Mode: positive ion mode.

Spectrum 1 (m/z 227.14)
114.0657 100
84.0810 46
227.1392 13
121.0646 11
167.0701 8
Low-mass fragments fit 121.0646 C8H9O+, 84.0810 C5H10N+. Often a marker: 84.0810 (lysine or pipecolate immonium); isomers are possible. Formula: undetermined. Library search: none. tR 9.5 min.

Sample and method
Organism or sample type: Homo sapiens
Instrument: Q Exactive
This injection: clinical group: resistant hypertension patients; extract: chloroform/methanol/water (1:3:1); smoking: NonSmoker; method: pHILIC, Q Exactive, positive mode MS/MS; material: urine
Data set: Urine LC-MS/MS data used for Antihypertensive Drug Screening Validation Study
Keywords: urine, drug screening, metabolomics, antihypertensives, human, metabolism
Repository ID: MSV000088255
